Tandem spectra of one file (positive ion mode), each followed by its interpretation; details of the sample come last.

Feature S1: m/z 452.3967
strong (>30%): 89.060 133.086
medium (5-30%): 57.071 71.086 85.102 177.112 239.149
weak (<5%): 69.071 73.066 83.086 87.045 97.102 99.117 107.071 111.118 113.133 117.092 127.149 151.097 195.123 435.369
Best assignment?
[M+NH4]+ of C24H50O6; a weak lead is CCCCCCCCCCCCCCOCCOCCOCCOCCOCCO or something close to it. Likely class: Organooxygen compounds. (p = 0.55). Retention time: 4765 s.
Peak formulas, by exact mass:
- 151.097: C6H15O4+
- 85.102: C6H13+
- 71.086: C5H11+
- 57.071: C4H9+
Chance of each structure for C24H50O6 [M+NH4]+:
- CCCCCCCCCCCCCCOCCOCCOCCOCCOCCO 0.55
- not listed 0.45

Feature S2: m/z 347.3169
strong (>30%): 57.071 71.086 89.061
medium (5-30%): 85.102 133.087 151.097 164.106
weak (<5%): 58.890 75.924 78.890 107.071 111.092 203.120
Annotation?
[M+H]+ of C20H42O4; probably 2-[2-(2-tetradecoxyethoxy)ethoxy]ethanol, CCCCCCCCCCCCCCOCCOCCOCCO or a near isomer. Likely class: Organooxygen compounds. (p = 0.70). Retention time: 4774 s.
Peak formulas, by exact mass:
- 151.097: C6H15O4+
- 107.071: C4H11O3+
- 85.102: C6H13+
- 71.086: C5H11+
- 57.071: C4H9+
Chance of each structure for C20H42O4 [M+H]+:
- 2-[2-(2-tetradecoxyethoxy)ethoxy]ethanol, CCCCCCCCCCCCCCOCCOCCOCCO 0.70
- not listed 0.30

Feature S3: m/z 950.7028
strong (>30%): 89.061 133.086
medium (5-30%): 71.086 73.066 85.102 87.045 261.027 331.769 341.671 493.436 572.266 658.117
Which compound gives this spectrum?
[M+NH4]+ of C47H96O17; a weak lead is CCCCCCCCCCCCCCCOCCOCCOCCOCCOCCOCCOCCOCCOCCOCCOCCOCCOCCOCCOCCOCCO or something close to it. Likely class: Organooxygen compounds. (p = 0.53). Retention time: 4778 s.
Peak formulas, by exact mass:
- 133.086: C6H13O3+
- 89.061: C4H9O2+
- 87.045: C4H7O2+
- 85.102: C6H13+
- 73.066: C4H9O+
- 71.086: C5H11+
Chance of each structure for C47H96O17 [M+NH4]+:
- CCCCCCCCCCCCCCCOCCOCCOCCOCCOCCOCCOCCOCCOCCOCCOCCOCCOCCOCCOCCOCCO 0.53
- not listed 0.47

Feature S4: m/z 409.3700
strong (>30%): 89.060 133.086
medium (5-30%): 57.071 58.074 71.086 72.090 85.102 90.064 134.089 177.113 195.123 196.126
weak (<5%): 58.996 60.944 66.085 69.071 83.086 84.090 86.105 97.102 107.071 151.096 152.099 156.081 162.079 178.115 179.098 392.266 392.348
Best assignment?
By mass alone: 133.086 C6H13O3+, 89.060 C4H9O2+, 85.102 C6H13+, 71.086 C5H11+. Commonly read as 133.086 (polyethylene glycol unit), 89.060 (polyethylene glycol unit), though other structures fit. No confident formula. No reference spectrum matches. Retention time: 4770 s.

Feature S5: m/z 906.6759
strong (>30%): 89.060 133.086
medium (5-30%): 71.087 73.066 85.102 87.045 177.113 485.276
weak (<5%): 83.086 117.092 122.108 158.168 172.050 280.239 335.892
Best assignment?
Ion C45H96NO16+, likely [M+NH4]+ of C45H92O16; structure open. (p = 0.89). Retention time: 4782 s.
Peak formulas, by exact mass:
- 485.276: C25H41O9+
- 177.113: C8H17O4+
- 133.086: C6H13O3+
- 117.092: C6H13O2+
- 89.060: C4H9O2+
- 87.045: C4H7O2+
- 85.102: C6H13+
- 83.086: C6H11+
- 73.066: C4H9O+
- 71.087: C5H11+
Chance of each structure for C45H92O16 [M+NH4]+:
- CCCCCCCCCCCCCCCOCCOCCOCCOCCOCCOCCOCCOCCOCCOCCOCCOCCOCCOCCOCCO 0.22
- not listed 0.78

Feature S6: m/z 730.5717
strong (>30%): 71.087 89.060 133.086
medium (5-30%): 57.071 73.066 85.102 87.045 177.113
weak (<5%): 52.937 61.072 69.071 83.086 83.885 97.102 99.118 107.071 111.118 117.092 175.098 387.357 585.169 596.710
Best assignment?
[M+NH4]+ of C37H76O12; a weak lead is CCCCCCCCCCCCCCCOCCOCCOCCOCCOCCOCCOCCOCCOCCOCCOCCO or something close to it. Likely class: Organooxygen compounds. (p = 0.53). Retention time: 4794 s.
Peak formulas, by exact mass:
- 177.113: C8H17O4+
- 133.086: C6H13O3+
- 117.092: C6H13O2+
- 89.060: C4H9O2+
- 87.045: C4H7O2+
- 85.102: C6H13+
- 73.066: C4H9O+
- 71.087: C5H11+
- 57.071: C4H9+
Chance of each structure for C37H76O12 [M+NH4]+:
- CCCCCCCCCCCCCCCOCCOCCOCCOCCOCCOCCOCCOCCOCCOCCOCCO 0.53
- not listed 0.47

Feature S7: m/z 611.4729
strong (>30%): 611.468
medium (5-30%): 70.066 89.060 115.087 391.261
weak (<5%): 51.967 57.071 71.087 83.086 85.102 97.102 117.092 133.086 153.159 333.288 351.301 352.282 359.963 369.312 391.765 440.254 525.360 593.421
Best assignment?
By mass alone: 133.086 C6H13O3+, 115.087 C5H11N2O+, 89.060 C4H9O2+. Commonly read as 133.086 (polyethylene glycol unit), 89.060 (polyethylene glycol unit), though other structures fit. No confident formula. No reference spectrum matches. Retention time: 4754 s.

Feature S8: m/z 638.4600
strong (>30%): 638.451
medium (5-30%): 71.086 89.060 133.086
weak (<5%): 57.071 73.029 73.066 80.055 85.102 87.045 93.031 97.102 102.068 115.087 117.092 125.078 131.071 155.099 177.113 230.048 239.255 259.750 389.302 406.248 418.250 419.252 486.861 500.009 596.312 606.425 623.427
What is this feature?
By mass alone: 89.060 C4H9O2+, 87.045 C4H7O2+, 85.102 C6H13+, 73.066 C4H9O+, 73.029 C3H5O2+, 71.086 C5H11+. Commonly read as 89.060 (polyethylene glycol unit), though other structures fit. No confident formula. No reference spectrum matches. Retention time: 4754 s.

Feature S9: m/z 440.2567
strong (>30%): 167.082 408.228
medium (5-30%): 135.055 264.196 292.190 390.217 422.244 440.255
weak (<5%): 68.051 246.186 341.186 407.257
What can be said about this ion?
Best ion formula, uncertain: C25H34N3O4+. Retention time: 4796 s.

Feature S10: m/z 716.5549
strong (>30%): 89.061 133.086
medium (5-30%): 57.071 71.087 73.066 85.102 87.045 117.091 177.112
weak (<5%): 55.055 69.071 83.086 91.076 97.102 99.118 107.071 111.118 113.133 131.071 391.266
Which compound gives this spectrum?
[M+NH4]+ of C36H74O12; a weak lead is CCCCCCCCCCCCCCOCCOCCOCCOCCOCCOCCOCCOCCOCCOCCOCCO or something close to it. Likely class: Organooxygen compounds. (p = 0.57). Retention time: 4748 s.
Peak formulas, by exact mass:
- 177.112: C8H17O4+
- 133.086: C6H13O3+
- 117.091: C6H13O2+
- 89.061: C4H9O2+
- 87.045: C4H7O2+
- 85.102: C6H13+
- 73.066: C4H9O+
- 71.087: C5H11+
- 57.071: C4H9+
Chance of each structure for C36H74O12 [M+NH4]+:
- CCCCCCCCCCCCCCOCCOCCOCCOCCOCCOCCOCCOCCOCCOCCOCCO 0.57
- not listed 0.43

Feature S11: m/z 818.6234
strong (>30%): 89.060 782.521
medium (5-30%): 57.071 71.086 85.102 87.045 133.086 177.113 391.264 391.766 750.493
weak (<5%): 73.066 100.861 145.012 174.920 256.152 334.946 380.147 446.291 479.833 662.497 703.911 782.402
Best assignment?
[M+NH4]+ of C41H84O14; a weak lead is CCCCCCCCCCCCCCCOCCOCCOCCOCCOCCOCCOCCOCCOCCOCCOCCOCCOCCO or something close to it. (p = 0.59). Retention time: 4792 s.
Peak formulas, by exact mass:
- 391.264: C27H35O2+
- 177.113: C8H17O4+
- 133.086: C6H13O3+
- 89.060: C4H9O2+
- 87.045: C4H7O2+
- 85.102: C6H13+
- 73.066: C4H9O+
- 71.086: C5H11+
- 57.071: C4H9+
Chance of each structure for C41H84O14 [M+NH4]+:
- CCCCCCCCCCCCCCCOCCOCCOCCOCCOCCOCCOCCOCCOCCOCCOCCOCCOCCO 0.59
- not listed 0.41

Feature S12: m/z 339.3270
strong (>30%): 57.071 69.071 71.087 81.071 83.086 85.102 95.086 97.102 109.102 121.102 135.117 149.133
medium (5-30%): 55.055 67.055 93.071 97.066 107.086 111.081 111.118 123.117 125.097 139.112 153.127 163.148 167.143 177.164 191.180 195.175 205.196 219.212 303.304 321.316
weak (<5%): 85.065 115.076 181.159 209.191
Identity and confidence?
[M+H-H2O]+ of C22H44O3; a weak lead is 8-hydroxydocosanoic acid, CCCCCCCCCCCCCCC(O)CCCCCCC(=O)O or something close to it. Likely class: Fatty Acyls. (p = 0.51). Retention time: 4786 s.
Peak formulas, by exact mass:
- 321.316: C22H41O+ (loss of H2O)
- 209.191: C14H25O+
- 195.175: C13H23O+
- 181.159: C12H21O+
- 177.164: C13H21+
- 167.143: C11H19O+
- 163.148: C12H19+
- 153.127: C10H17O+
- 149.133: C11H17+
- 139.112: C9H15O+
- 135.117: C10H15+
- 125.097: C8H13O+
- 123.117: C9H15+
- 121.102: C9H13+
- 115.076: C6H11O2+
- 111.118: C8H15+
- 111.081: C7H11O+
- 109.102: C8H13+
- 107.086: C8H11+
- 97.102: C7H13+
- 97.066: C6H9O+
- 95.086: C7H11+
- 93.071: C7H9+
- 85.102: C6H13+
- 85.065: C5H9O+
- 83.086: C6H11+
- 81.071: C6H9+
- 71.087: C5H11+
- 69.071: C5H9+
- 67.055: C5H7+
- 57.071: C4H9+
- 55.055: C4H7+

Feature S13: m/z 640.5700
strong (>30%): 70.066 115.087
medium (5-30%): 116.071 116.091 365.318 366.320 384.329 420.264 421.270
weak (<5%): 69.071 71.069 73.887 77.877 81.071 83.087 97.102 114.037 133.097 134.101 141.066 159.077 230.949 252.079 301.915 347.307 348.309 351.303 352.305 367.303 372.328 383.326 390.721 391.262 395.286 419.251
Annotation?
By mass alone: 116.071 C5H10NO2+, 115.087 C5H11N2O+, 70.066 C4H8N+. Commonly read as 70.066 (proline immonium), though other structures fit. No confident formula. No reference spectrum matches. Retention time: 4761 s.

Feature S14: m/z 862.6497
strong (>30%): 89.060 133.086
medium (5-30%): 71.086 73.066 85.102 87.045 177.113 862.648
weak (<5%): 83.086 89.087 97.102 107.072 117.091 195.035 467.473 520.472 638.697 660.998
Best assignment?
[M+NH4]+ of C43H88O15; a weak lead is CCCCCCCCCCCCCCCOCCOCCOCCOCCOCCOCCOCCOCCOCCOCCOCCOCCOCCOCCO or something close to it. Likely class: Organooxygen compounds. (p = 0.54). Retention time: 4786 s.
Peak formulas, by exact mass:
- 862.648: C43H92NO15+ precursor
- 177.113: C8H17O4+
- 133.086: C6H13O3+
- 89.060: C4H9O2+
- 87.045: C4H7O2+
- 85.102: C6H13+
- 73.066: C4H9O+
- 71.086: C5H11+
Chance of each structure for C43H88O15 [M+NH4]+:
- CCCCCCCCCCCCCCCOCCOCCOCCOCCOCCOCCOCCOCCOCCOCCOCCOCCOCCOCCO 0.54
- not listed 0.46

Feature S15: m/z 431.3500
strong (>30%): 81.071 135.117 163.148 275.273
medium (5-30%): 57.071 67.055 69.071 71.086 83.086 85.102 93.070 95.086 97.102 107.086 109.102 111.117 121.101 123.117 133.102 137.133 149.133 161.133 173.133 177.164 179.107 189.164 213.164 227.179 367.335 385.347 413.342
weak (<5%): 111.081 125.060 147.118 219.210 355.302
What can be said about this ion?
By mass alone: 161.133 C12H17+, 133.102 C10H13+, 121.101 C9H13+, 111.117 C8H15+, 109.102 C8H13+, 107.086 C8H11+, 97.102 C7H13+, 95.086 C7H11+, 93.070 C7H9+, 85.102 C6H13+, 83.086 C6H11+, 81.071 C6H9+, 71.086 C5H11+, 69.071 C5H9+. No confident formula. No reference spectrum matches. Retention time: 4781 s.

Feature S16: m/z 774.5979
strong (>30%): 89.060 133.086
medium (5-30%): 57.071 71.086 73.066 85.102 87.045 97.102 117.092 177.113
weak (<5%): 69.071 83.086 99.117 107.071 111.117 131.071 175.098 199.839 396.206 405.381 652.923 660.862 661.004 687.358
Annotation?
Ion C39H84NO13+, likely [M+NH4]+ of C39H80O13; structure open. (p = 0.79). Retention time: 4791 s.
Peak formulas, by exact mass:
- 177.113: C8H17O4+
- 133.086: C6H13O3+
- 117.092: C6H13O2+
- 97.102: C7H13+
- 89.060: C4H9O2+
- 87.045: C4H7O2+
- 85.102: C6H13+
- 83.086: C6H11+
- 73.066: C4H9O+
- 71.086: C5H11+
- 57.071: C4H9+
Chance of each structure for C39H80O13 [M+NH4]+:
- CCCCCCCCCCCCCCCOCCOCCOCCOCCOCCOCCOCCOCCOCCOCCOCCOCCO 0.08
- CCCCCCCCCCCCCOCC(C)OCC(C)OCCOCCOCCOCCOCCOCCOCCOCCOCCOCCO (in silico) 0.03
- CCCCCCCCCCCCOCC(C)OCC(C)OCC(C)OCCOCCOCCOCCOCCOCCOCCOCCOCCO (in silico) 0.03
- not listed 0.86

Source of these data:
Sample origin: Streptomyces coelicolor
Acquired on: Diones UltiMate 3000
Preparation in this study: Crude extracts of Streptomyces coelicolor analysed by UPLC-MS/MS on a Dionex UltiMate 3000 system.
Dataset: Streptomyces data August 2019
MassIVE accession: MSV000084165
